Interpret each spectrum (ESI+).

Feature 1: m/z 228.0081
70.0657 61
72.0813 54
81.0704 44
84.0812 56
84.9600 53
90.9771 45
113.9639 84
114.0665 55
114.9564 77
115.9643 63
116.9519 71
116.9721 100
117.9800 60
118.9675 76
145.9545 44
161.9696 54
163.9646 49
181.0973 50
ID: Likely inorganic or metal-containing ion. Retention time: 358 s.

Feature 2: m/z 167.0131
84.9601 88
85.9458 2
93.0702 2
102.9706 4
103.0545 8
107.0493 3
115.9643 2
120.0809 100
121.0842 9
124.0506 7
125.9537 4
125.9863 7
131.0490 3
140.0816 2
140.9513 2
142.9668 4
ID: Likely inorganic or metal-containing ion. This scan alone may not settle the call. Retention time: 352 s.

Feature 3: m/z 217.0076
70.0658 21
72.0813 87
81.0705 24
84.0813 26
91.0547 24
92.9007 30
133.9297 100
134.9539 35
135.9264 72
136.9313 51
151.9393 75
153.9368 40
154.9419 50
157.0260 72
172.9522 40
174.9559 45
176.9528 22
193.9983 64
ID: Likely inorganic or metal-containing ion. This scan alone may not settle the call. Retention time: 354 s.

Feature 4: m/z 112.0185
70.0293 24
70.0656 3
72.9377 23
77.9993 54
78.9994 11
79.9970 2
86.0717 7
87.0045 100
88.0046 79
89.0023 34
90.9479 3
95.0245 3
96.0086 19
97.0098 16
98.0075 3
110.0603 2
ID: Not annotated. Retention time: 359 s.

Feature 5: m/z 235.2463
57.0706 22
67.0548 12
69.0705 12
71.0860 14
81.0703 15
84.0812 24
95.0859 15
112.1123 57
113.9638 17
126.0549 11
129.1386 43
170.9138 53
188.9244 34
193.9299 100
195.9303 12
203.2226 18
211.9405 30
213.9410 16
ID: No confident match or formula. Retention time: 356 s.

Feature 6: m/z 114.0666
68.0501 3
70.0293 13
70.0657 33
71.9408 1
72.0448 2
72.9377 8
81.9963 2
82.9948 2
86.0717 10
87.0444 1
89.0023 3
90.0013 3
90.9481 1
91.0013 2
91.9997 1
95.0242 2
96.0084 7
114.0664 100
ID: Ion formula C4H8N3O+; adduct and structure open. Retention time: 355 s.

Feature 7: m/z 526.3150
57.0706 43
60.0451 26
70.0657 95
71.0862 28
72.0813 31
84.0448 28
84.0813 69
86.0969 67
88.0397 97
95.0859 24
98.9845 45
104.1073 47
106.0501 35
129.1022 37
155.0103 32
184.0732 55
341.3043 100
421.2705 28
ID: A weak lead: LPS 18:0, C24H48NO9P, [M+H]+. Retention time: 356 s.
Peak assignments: 421.2705 = C21H42O6P+ | 341.3043 = C21H41O3+ | 184.0732 = C5H15NO4P+ | 155.0103 = C3H8O5P+ | 106.0501 = C3H8NO3+ | 104.1073 = C5H14NO+ | 98.9845 = H4O4P+ | 95.0859 = C7H11+ | 88.0397 = C3H6NO2+ | 86.0969 = C5H12N+ | 84.0813 = C5H10N+ | 84.0448 = C4H6NO+ | 72.0813 = C4H10N+ | 71.0862 = C5H11+ | 70.0657 = C4H8N+ | 60.0451 = C2H6NO+ | 57.0706 = C4H9+

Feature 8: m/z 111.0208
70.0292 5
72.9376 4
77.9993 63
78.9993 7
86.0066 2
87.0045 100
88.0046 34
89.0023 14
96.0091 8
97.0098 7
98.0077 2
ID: By mass alone: 96.0091 C4H2NO2+. Retention time: 359 s.

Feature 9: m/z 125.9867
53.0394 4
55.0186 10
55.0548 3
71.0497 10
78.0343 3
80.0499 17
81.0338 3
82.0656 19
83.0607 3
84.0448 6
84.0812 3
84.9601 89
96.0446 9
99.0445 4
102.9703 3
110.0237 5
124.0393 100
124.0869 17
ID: Unknown. Retention time: 360 s.

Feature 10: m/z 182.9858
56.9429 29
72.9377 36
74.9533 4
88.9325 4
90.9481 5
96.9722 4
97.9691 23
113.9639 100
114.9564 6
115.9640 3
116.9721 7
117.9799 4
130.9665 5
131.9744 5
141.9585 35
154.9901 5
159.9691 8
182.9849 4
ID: Likely inorganic or metal-containing ion. Retention time: 358 s.

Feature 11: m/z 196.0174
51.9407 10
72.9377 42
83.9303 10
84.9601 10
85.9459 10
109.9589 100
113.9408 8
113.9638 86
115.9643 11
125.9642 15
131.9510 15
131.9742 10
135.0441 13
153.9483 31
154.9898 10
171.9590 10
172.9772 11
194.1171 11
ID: Likely inorganic or metal-containing ion. Retention time: 355 s.

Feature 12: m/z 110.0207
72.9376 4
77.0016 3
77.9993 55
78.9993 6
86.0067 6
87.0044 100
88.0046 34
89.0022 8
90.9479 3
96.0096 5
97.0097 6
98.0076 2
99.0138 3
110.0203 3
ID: Likely magnesium adduct ion: MgC2H4N3O+. This scan alone may not settle the call. Retention time: 358 s.

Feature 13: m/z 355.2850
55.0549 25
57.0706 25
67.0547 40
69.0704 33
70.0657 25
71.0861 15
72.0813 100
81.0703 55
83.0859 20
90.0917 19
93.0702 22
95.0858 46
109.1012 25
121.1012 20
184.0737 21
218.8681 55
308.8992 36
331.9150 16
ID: By mass alone: 121.1012 C9H13+, 109.1012 C8H13+, 95.0858 C7H11+, 93.0702 C7H9+, 90.0917 C4H12NO+, 83.0859 C6H11+, 81.0703 C6H9+, 72.0813 C4H10N+, 71.0861 C5H11+, 70.0657 C4H8N+, 69.0704 C5H9+, 67.0547 C5H7+, 57.0706 C4H9+, 55.0549 C4H7+. Often a marker: 70.0657 (proline immonium); isomers are possible. Retention time: 351 s.

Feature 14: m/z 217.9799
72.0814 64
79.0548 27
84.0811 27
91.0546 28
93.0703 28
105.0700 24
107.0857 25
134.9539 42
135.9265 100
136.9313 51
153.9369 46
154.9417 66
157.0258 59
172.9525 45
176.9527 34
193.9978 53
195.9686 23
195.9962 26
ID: Not annotated. Retention time: 354 s.

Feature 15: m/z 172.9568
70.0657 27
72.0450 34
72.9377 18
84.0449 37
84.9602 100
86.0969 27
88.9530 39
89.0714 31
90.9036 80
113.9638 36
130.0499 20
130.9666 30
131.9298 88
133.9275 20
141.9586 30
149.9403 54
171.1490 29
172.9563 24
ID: Likely inorganic or metal-containing ion. Retention time: 356 s.

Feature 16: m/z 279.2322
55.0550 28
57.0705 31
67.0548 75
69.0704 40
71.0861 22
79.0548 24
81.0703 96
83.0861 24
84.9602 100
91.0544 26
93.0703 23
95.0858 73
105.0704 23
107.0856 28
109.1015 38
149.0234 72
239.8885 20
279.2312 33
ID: By mass alone: 109.1015 C8H13+, 107.0856 C8H11+, 105.0704 C8H9+, 95.0858 C7H11+, 93.0703 C7H9+, 91.0544 C7H7+, 83.0861 C6H11+, 81.0703 C6H9+, 79.0548 C6H7+, 71.0861 C5H11+, 69.0704 C5H9+, 67.0548 C5H7+, 57.0705 C4H9+, 55.0550 C4H7+. Often a marker: 91.0544 (benzyl or tropylium); isomers are possible. Retention time: 358 s.

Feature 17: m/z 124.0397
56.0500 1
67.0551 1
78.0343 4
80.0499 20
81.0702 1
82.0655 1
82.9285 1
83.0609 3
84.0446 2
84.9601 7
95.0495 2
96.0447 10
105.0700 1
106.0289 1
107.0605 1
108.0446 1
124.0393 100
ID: [M+H]+ of C6H5NO2; a weak lead is nicotinic acid, O=C(O)c1cccnc1 or something close to it. Likely class: Pyridines and derivatives. Retention time: 353 s.
Structure candidates for C6H5NO2 [M+H]+, most likely first: 43% nicotinic acid, O=C(O)c1cccnc1 | 57% something else
Peak assignments: 124.0393 = C6H6NO2+ (precursor) | 106.0289 = C6H4NO+ (loss of H2O) | 96.0447 = C5H6NO+ (loss of CO) | 80.0499 = C5H6N+ (loss of CO2) | 78.0343 = C5H4N+ (loss of CH2O2)

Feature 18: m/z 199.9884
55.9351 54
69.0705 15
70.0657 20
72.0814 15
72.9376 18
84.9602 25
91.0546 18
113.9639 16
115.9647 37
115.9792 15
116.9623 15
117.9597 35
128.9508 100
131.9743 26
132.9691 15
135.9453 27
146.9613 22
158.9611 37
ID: Likely inorganic or metal-containing ion. Retention time: 356 s.

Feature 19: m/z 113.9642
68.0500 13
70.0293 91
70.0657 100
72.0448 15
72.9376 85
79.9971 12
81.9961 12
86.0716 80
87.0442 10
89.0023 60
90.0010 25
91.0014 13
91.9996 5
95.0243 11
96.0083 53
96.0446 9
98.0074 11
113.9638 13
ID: No annotation. Retention time: 358 s.

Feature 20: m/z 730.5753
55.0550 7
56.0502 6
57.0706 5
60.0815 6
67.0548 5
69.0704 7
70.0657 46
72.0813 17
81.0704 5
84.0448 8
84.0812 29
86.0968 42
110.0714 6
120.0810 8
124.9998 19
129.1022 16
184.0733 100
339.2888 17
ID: Ion formula C41H81NO7P+; adduct and structure open. Likely class: Glycerophospholipids. This scan alone may not settle the call. Retention time: 355 s.
Peak assignments: 339.2888 = C21H39O3+ | 184.0733 = C5H15NO4P+ | 124.9998 = C2H6O4P+ | 120.0810 = C8H10N+ | 86.0968 = C5H12N+ | 84.0812 = C5H10N+ | 84.0448 = C4H6NO+ | 81.0704 = C6H9+ | 72.0813 = C4H10N+ | 70.0657 = C4H8N+ | 69.0704 = C5H9+ | 67.0548 = C5H7+ | 60.0815 = C3H10N+ | 57.0706 = C4H9+ | 56.0502 = C3H6N+ | 55.0550 = C4H7+

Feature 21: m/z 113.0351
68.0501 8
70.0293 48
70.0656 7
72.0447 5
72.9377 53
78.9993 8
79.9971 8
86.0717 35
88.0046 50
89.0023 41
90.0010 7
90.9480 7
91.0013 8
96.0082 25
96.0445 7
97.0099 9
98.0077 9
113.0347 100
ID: Ion formula C4H5N2O2+; adduct and structure open. Some main peaks are unassigned, so the spectrum may be mixed. Retention time: 360 s.

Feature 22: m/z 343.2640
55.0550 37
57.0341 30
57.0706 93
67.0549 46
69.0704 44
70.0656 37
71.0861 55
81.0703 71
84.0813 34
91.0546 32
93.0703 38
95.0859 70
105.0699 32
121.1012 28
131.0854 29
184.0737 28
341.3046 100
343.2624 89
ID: By mass alone: 131.0854 C10H11+, 121.1012 C9H13+, 105.0699 C8H9+, 95.0859 C7H11+, 93.0703 C7H9+, 91.0546 C7H7+, 84.0813 C5H10N+, 81.0703 C6H9+, 71.0861 C5H11+, 70.0656 C4H8N+, 69.0704 C5H9+, 67.0549 C5H7+, 57.0706 C4H9+, 57.0341 C3H5O+, 55.0550 C4H7+. Often a marker: 91.0546 (benzyl or tropylium), 84.0813 (lysine or pipecolate immonium), 70.0656 (proline immonium); isomers are possible. Retention time: 357 s.

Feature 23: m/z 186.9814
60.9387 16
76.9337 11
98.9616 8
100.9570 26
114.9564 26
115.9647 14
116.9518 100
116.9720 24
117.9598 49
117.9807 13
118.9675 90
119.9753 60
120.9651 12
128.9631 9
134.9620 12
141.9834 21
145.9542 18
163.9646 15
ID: Likely inorganic or metal-containing ion. Retention time: 353 s.

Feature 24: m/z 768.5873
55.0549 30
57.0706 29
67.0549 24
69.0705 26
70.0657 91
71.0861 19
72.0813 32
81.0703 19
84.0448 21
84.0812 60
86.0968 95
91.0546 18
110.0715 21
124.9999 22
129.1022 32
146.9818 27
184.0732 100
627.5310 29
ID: Tentative composition C44H83NO7P+. Likely class: Glycerophospholipids. This scan alone may not settle the call. Retention time: 354 s.
Peak assignments: 184.0732 = C5H15NO4P+ | 124.9999 = C2H6O4P+ | 91.0546 = C7H7+ | 86.0968 = C5H12N+ | 84.0812 = C5H10N+ | 84.0448 = C4H6NO+ | 81.0703 = C6H9+ | 72.0813 = C4H10N+ | 71.0861 = C5H11+ | 70.0657 = C4H8N+ | 69.0705 = C5H9+ | 67.0549 = C5H7+ | 57.0706 = C4H9+ | 55.0549 = C4H7+

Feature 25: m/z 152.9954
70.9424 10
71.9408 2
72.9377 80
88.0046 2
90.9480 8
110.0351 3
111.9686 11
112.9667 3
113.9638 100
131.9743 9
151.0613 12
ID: Likely inorganic or metal-containing ion. Retention time: 361 s.

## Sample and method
Species: Mus musculus
Mass spectrometer: Q Exactive Plus
Intestine segment position: A
Treatment: carnitine
Health: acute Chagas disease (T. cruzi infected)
Time: 10 days of treatment
Material: large intestine tissue
Study: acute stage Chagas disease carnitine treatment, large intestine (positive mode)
